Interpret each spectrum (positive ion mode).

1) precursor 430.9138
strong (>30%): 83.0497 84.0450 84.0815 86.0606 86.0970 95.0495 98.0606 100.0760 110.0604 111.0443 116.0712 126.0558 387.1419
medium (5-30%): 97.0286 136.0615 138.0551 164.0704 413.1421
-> Likely inorganic or metal-containing ion. This scan alone may not settle the call. Estimated probability 0.78. Observed at 0.6 min.

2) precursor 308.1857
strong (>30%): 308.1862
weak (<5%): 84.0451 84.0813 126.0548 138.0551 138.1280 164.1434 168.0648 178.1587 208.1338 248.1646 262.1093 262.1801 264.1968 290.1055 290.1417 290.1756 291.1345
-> Best ion formula, uncertain: C17H26NO4+. Estimated probability 0.76. Observed at 0.6 min.
Fragment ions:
  308.1862 = C17H26NO4+ precursor
  290.1756 = C17H24NO3+ (loss of H2O)
  264.1968 = C16H26NO2+ (loss of CO2)
  262.1801 = C16H24NO2+ (loss of CH2O2)
  248.1646 = C15H22NO2+ (loss of C2H4O2)
  208.1338 = C12H18NO2+
  178.1587 = C12H20N+
  164.1434 = C11H18N+
  138.1280 = C9H16N+
  138.0551 = C7H8NO2+
  126.0548 = C6H8NO2+
  84.0813 = C5H10N+
  84.0451 = C4H6NO+

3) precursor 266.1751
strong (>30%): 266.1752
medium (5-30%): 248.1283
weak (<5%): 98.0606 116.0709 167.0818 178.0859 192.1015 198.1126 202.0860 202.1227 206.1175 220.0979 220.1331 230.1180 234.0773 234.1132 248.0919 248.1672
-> Ion formula C15H24NO3+; adduct and structure open. This scan alone may not settle the call. Observed at 0.7 min.

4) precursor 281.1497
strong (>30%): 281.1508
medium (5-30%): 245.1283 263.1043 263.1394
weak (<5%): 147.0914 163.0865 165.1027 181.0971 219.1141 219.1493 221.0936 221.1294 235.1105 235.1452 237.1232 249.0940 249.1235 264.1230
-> Ion formula C14H21N2O4+; adduct and structure open. This scan alone may not settle the call. Estimated probability 0.93. Observed at 0.7 min.
Fragment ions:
  281.1508 = C14H21N2O4+ precursor
  264.1230 = C14H18NO4+ (loss of NH3)
  263.1394 = C14H19N2O3+ (loss of H2O)
  249.1235 = C13H17N2O3+ (loss of CH4O)
  245.1283 = C14H17N2O2+ (loss of 2 H2O)
  237.1232 = C12H17N2O3+ (loss of C2H4O)
  235.1452 = C13H19N2O2+ (loss of CH2O2)
  221.1294 = C12H17N2O2+ (loss of C2H4O2)
  221.0936 = C11H13N2O3+ (loss of C3H8O)
  219.1493 = C13H19N2O+ (loss of CH2O3)
  219.1141 = C12H15N2O2+ (loss of C2H6O2)
  181.0971 = C9H13N2O2+
  165.1027 = C9H13N2O+
  163.0865 = C9H11N2O+
  147.0914 = C9H11N2+

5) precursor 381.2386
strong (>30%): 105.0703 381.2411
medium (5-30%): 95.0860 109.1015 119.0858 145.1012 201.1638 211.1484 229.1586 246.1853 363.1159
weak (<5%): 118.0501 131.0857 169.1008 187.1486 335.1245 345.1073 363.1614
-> Best ion formula, uncertain: C20H33N2O5+. This ion alone may not settle the call. Estimated probability 0.70. Observed at 0.7 min.
Fragment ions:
  381.2411 = C20H33N2O5+ precursor
  246.1853 = C16H24NO+
  229.1586 = C16H21O+
  201.1638 = C15H21+
  187.1486 = C14H19+
  169.1008 = C13H13+
  131.0857 = C10H11+
  119.0858 = C9H11+
  118.0501 = C4H8NO3+
  109.1015 = C8H13+
  105.0703 = C8H9+
  95.0860 = C7H11+

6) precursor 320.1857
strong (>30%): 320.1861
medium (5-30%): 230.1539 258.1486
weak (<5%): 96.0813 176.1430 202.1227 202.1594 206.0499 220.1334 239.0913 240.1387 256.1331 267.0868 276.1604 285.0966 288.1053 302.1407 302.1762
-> Best ion formula, uncertain: C18H26NO4+. Estimated probability 0.85. Observed at 0.7 min.
Fragment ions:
  320.1861 = C18H26NO4+ precursor
  302.1762 = C18H24NO3+ (loss of H2O)
  276.1604 = C16H22NO3+ (loss of C2H4O)
  258.1486 = C16H20NO2+ (loss of C2H6O2)
  256.1331 = C16H18NO2+ (loss of C2H8O2)
  240.1387 = C16H18NO+ (loss of C2H8O3)
  230.1539 = C15H20NO+ (loss of C3H6O3)
  220.1334 = C13H18NO2+
  202.1594 = C14H20N+
  202.1227 = C13H16NO+
  176.1430 = C12H18N+
  96.0813 = C6H10N+

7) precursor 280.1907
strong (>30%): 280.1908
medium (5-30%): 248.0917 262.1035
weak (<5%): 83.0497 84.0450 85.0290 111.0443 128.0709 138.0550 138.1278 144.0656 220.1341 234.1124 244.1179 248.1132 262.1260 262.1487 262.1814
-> Ion formula C16H26NO3+; adduct and structure open. This scan alone may not settle the call. Estimated probability 0.96. Observed at 0.7 min.
Fragment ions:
  280.1908 = C16H26NO3+ precursor
  262.1814 = C16H24NO2+ (loss of H2O)
  220.1341 = C13H18NO2+ (loss of C3H8O)
  144.0656 = C6H10NO3+
  138.1278 = C9H16N+
  138.0550 = C7H8NO2+
  128.0709 = C6H10NO2+
  111.0443 = C6H7O2+
  85.0290 = C4H5O2+
  84.0450 = C4H6NO+
  83.0497 = C5H7O+

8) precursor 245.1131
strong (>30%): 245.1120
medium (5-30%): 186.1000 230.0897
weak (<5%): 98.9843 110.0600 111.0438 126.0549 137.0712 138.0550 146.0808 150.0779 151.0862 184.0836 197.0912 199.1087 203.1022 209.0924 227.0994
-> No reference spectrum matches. Formula: undetermined. Losses from the precursor: 2 H2O to 209.0924, CH2O2 to 199.1087. Fragments with one fitting formula: 150.0779 C6H8N5+, 138.0550 C7H8NO2+, 137.0712 C7H9N2O+, 126.0549 C6H8NO2+, 111.0438 C6H7O2+, 110.0600 C6H8NO+. Observed at 0.7 min.

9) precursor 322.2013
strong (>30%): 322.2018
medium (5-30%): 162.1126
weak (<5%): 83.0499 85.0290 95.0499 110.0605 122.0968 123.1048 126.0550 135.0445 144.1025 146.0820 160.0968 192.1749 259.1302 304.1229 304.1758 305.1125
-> Ion formula C18H28NO4+; adduct and structure open. This scan alone may not settle the call. Estimated probability 0.94. Observed at 0.7 min.
Fragment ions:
  322.2018 = C18H28NO4+ precursor
  192.1749 = C13H22N+
  162.1126 = C7H16NO3+
  160.0968 = C7H14NO3+
  146.0820 = C6H12NO3+
  144.1025 = C7H14NO2+
  135.0445 = C8H7O2+
  126.0550 = C6H8NO2+
  122.0968 = C8H12N+
  110.0605 = C6H8NO+
  95.0499 = C6H7O+
  85.0290 = C4H5O2+
  83.0499 = C5H7O+

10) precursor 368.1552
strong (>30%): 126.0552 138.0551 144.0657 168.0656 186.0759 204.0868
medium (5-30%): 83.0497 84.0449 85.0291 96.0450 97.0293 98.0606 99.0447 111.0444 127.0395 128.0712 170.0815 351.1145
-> [M+H]+ of C14H25NO10; a weak lead is CC(=O)NC1C(OC2OC(C)C(O)C(O)C2O)OC(CO)C(O)C1O or something close to it. Estimated probability 0.50. Observed at 0.8 min.
Fragment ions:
  204.0868 = C8H14NO5+
  186.0759 = C8H12NO4+
  170.0815 = C8H12NO3+
  168.0656 = C8H10NO3+
  144.0657 = C6H10NO3+
  138.0551 = C7H8NO2+
  128.0712 = C6H10NO2+
  127.0395 = C6H7O3+
  126.0552 = C6H8NO2+
  111.0444 = C6H7O2+
  99.0447 = C5H7O2+
  98.0606 = C5H8NO+
  97.0293 = C5H5O2+
  96.0450 = C5H6NO+
  85.0291 = C4H5O2+
  84.0449 = C4H6NO+
  83.0497 = C5H7O+

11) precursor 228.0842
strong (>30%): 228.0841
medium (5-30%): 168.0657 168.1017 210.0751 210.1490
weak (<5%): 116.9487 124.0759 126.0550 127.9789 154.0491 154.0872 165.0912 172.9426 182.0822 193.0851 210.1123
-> Ion formula C8H15NNaO5+; adduct and structure open. This scan alone may not settle the call. Observed at 0.8 min.

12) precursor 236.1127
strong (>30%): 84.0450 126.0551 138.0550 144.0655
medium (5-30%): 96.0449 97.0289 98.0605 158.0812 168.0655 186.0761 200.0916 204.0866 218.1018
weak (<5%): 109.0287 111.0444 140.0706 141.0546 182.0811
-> [M+H]+ of C9H17NO6; probably Methyl 2-acetamido-2-deoxy-glucopyranoside, COC1OC(CO)C(O)C(O)C1NC(C)=O or a near isomer. Estimated probability 0.78. Observed at 0.8 min.
Fragment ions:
  204.0866 = C8H14NO5+ (loss of CH4O)
  200.0916 = C9H14NO4+ (loss of 2 H2O)
  186.0761 = C8H12NO4+ (loss of CH6O2)
  182.0811 = C9H12NO3+ (loss of 3 H2O)
  168.0655 = C8H10NO3+ (loss of CH8O3)
  158.0812 = C7H12NO3+ (loss of C2H6O3)
  144.0655 = C6H10NO3+ (loss of C3H8O3)
  140.0706 = C7H10NO2+ (loss of C2H8O4)
  138.0550 = C7H8NO2+ (loss of C2H10O4)
  126.0551 = C6H8NO2+
  111.0444 = C6H7O2+
  98.0605 = C5H8NO+
  97.0289 = C5H5O2+
  96.0449 = C5H6NO+
  84.0450 = C4H6NO+

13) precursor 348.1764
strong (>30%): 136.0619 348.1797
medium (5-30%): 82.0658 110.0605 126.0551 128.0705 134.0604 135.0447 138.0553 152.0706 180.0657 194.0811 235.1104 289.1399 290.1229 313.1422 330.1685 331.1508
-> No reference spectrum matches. Formula: undetermined. Losses from the precursor: NH3 to 331.1508. Fragments with one fitting formula: 152.0706 C8H10NO2+, 138.0553 C7H8NO2+, 136.0619 C5H6N5+, 128.0705 C6H10NO2+, 126.0551 C6H8NO2+, 110.0605 C6H8NO+, 82.0658 C5H8N+. Observed at 0.9 min.

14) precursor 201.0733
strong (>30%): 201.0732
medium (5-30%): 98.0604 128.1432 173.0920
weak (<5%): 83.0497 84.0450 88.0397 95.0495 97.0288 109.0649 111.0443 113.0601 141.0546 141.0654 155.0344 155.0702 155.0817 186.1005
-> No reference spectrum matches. Formula: undetermined. Fragments with one fitting formula: 155.0817 C7H11N2O2+, 155.0344 C7H7O4+, 98.0604 C5H8NO+, 84.0450 C4H6NO+. Observed at 0.9 min.

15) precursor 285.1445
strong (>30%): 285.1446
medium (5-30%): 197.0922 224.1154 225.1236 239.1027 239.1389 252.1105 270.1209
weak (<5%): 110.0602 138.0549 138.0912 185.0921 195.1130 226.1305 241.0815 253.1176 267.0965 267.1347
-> [M+H]+ of C13H20N2O5, probably Palythene, CC=CNC1=C(OC)C(=NCC(=O)O)CC(O)(CO)C1. Estimated probability 0.75. Observed at 0.9 min.
Ranked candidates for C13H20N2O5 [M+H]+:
  Palythene, CC=CNC1=C(OC)C(=NCC(=O)O)CC(O)(CO)C1: 0.75
  other: 0.25
Fragment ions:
  285.1446 = C13H21N2O5+ precursor
  270.1209 = C12H18N2O5+•
  267.1347 = C13H19N2O4+ (loss of H2O)
  252.1105 = C12H16N2O4+•
  239.1389 = C12H19N2O3+ (loss of CH2O2)
  239.1027 = C11H15N2O4+ (loss of C2H6O)
  225.1236 = C11H17N2O3+ (piece *N=C1CC(O)(CO)CC(NC=CC)=C1OC)
  224.1154 = C11H16N2O3+•
  197.0922 = C9H13N2O3+ (loss of C4H8O2)
  195.1130 = C10H15N2O2+ (loss of C3H6O3)
  185.0921 = C8H13N2O3+
  138.0912 = C8H12NO+
  138.0549 = C7H8NO2+
  110.0602 = C6H8NO+

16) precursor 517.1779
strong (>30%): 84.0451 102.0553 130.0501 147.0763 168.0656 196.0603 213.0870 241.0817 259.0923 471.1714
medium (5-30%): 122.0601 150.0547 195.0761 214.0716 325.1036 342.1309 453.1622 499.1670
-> Best ion formula, uncertain: C20H29N4O12+. Estimated probability 0.80. Observed at 0.9 min.
Fragment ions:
  499.1670 = C20H27N4O11+ (loss of H2O)
  453.1622 = C19H25N4O9+ (loss of CH2O2 + H2O)
  342.1309 = C14H20N3O7+
  325.1036 = C14H17N2O7+
  259.0923 = C10H15N2O6+
  241.0817 = C10H13N2O5+
  214.0716 = C9H12NO5+
  213.0870 = C9H13N2O4+
  196.0603 = C9H10NO4+
  195.0761 = C9H11N2O3+
  168.0656 = C8H10NO3+
  150.0547 = C8H8NO2+
  147.0763 = C5H11N2O3+
  130.0501 = C5H8NO3+
  122.0601 = C7H8NO+
  102.0553 = C4H8NO2+
  84.0451 = C4H6NO+

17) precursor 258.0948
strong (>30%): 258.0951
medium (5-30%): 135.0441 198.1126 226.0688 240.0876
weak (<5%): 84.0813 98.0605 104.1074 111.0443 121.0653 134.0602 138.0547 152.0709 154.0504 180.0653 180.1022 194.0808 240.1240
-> Likely formula C9H17NO6 ([M+Na]+, ion C9H17NNaO6+). This ion alone may not settle the call. Estimated probability 0.85. Observed at 0.9 min.
Fragment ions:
  258.0951 = C9H17NNaO6+ precursor
  226.0688 = C8H13NNaO5+ (loss of CH4O)
  180.0653 = C9H10NO3+ (loss of H7NaO3)
  154.0504 = C7H8NO3+
  152.0709 = C8H10NO2+
  138.0547 = C7H8NO2+
  135.0441 = C8H7O2+
  134.0602 = C8H8NO+
  121.0653 = C8H9O+
  111.0443 = C6H7O2+
  104.1074 = C5H14NO+
  98.0605 = C5H8NO+
  84.0813 = C5H10N+

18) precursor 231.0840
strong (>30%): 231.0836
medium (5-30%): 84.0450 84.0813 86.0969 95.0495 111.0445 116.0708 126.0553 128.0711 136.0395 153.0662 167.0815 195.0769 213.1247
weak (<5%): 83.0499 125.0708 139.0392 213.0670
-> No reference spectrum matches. Formula: undetermined. Fragments with one fitting formula: 153.0662 C7H9N2O2+, 128.0711 C6H10NO2+, 126.0553 C6H8NO2+, 125.0708 C6H9N2O+, 95.0495 C6H7O+, 84.0813 C5H10N+, 84.0450 C4H6NO+. Observed at 0.9 min.

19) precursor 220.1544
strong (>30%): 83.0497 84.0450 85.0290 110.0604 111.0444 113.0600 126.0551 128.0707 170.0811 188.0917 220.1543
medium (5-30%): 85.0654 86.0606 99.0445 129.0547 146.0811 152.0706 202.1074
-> Likely formula C10H21NO4 ([M+H]+, ion C10H22NO4+). Estimated probability 0.79. Observed at 1.0 min.
Fragment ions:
  220.1543 = C10H22NO4+ precursor
  146.0811 = C6H12NO3+ (loss of C4H10O)
  113.0600 = C6H9O2+
  111.0444 = C6H7O2+
  110.0604 = C6H8NO+
  99.0445 = C5H7O2+
  86.0606 = C4H8NO+
  85.0654 = C5H9O+
  85.0290 = C4H5O2+
  84.0450 = C4H6NO+
  83.0497 = C5H7O+

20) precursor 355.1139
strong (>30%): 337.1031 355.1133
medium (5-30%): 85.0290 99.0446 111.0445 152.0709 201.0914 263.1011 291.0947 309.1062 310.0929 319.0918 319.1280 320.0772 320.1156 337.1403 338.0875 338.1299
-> Likely formula C15H18N2O8 ([M+H]+, ion C15H19N2O8+). Estimated probability 0.83. Observed at 1.0 min.
Fragment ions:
  355.1133 = C15H19N2O8+ precursor
  338.0875 = C15H16NO8+ (loss of NH3)
  337.1031 = C15H17N2O7+ (loss of H2O)
  320.0772 = C15H14NO7+ (loss of H2O + NH3)
  310.0929 = C14H16NO7+ (loss of CH3NO)
  291.0947 = C11H17NO8+•
  201.0914 = C13H13O2+
  152.0709 = C8H10NO2+
  111.0445 = C6H7O2+
  99.0446 = C5H7O2+
  85.0290 = C4H5O2+

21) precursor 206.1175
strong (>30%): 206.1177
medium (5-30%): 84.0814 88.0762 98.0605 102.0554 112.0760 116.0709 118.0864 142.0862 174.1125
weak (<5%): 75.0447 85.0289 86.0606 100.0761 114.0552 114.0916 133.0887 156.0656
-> Best ion formula, uncertain: C12H16NO2+. Estimated probability 0.81. Observed at 1.0 min.
Fragment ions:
  206.1177 = C12H16NO2+ precursor
  142.0862 = C7H12NO2+ (loss of C5H4)
  118.0864 = C5H12NO2+ (loss of C7H4)
  116.0709 = C5H10NO2+ (loss of C7H6)
  114.0916 = C6H12NO+ (loss of C6H4O)
  114.0552 = C5H8NO2+ (loss of C7H8)
  112.0760 = C6H10NO+ (loss of C6H6O)
  102.0554 = C4H8NO2+
  100.0761 = C5H10NO+
  98.0605 = C5H8NO+
  88.0762 = C4H10NO+
  86.0606 = C4H8NO+
  85.0289 = C4H5O2+
  84.0814 = C5H10N+
  75.0447 = C3H7O2+

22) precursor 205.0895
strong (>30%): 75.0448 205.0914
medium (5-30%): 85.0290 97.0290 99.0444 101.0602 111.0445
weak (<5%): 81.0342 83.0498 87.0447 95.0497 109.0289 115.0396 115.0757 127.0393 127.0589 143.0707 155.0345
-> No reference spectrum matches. Formula candidates: C9H17O3S+ 0.88. If C9H17O3S+: fragments: 127.0393 C6H7O3+, 111.0445 C6H7O2+, 101.0602 C5H9O2+, 99.0444 C5H7O2+, 97.0290 C5H5O2+, 85.0290 C4H5O2+, 81.0342 C5H5O+, 75.0448 C3H7O2+. Observed at 1.0 min.

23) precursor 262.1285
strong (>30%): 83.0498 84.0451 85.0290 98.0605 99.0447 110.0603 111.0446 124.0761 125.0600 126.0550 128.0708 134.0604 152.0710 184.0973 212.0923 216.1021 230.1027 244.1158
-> Likely formula C11H19NO6 ([M+H]+, ion C11H20NO6+). Estimated probability 0.72. Observed at 1.0 min.
Fragment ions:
  230.1027 = C10H16NO5+ (loss of CH4O)
  212.0923 = C10H14NO4+ (loss of CH6O2)
  184.0973 = C9H14NO3+ (loss of C2H6O3)
  152.0710 = C8H10NO2+
  134.0604 = C8H8NO+
  128.0708 = C6H10NO2+
  126.0550 = C6H8NO2+
  125.0600 = C7H9O2+
  124.0761 = C7H10NO+
  111.0446 = C6H7O2+
  110.0603 = C6H8NO+
  99.0447 = C5H7O2+
  98.0605 = C5H8NO+
  85.0290 = C4H5O2+
  84.0451 = C4H6NO+
  83.0498 = C5H7O+

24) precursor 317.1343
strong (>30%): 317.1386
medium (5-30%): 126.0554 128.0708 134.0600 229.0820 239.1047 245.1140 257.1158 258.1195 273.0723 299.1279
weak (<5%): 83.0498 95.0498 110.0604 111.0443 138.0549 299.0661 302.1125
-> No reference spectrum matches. Formula: undetermined. Fragments with one fitting formula: 138.0549 C7H8NO2+, 134.0600 C8H8NO+, 128.0708 C6H10NO2+, 126.0554 C6H8NO2+, 111.0443 C6H7O2+, 110.0604 C6H8NO+, 95.0498 C6H7O+, 83.0498 C5H7O+. Observed at 1.0 min.

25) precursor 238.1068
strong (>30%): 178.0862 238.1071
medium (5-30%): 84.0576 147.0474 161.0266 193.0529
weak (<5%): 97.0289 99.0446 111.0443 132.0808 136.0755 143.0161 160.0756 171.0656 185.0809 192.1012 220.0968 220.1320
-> Likely formula C12H15NO4 ([M+H]+, ion C12H16NO4+). Estimated probability 0.88. Observed at 1.0 min.
Fragment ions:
  238.1071 = C12H16NO4+ precursor
  178.0862 = C10H12NO2+ (loss of C2H4O2)
  160.0756 = C10H10NO+ (loss of C2H6O3)

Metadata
Source given for the study: environmental samples
Instrument: Q Exactive
Preparation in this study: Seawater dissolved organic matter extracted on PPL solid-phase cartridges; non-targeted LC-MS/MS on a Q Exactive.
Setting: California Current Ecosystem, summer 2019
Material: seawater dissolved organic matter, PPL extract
Extract: PPL solid-phase extraction
Study: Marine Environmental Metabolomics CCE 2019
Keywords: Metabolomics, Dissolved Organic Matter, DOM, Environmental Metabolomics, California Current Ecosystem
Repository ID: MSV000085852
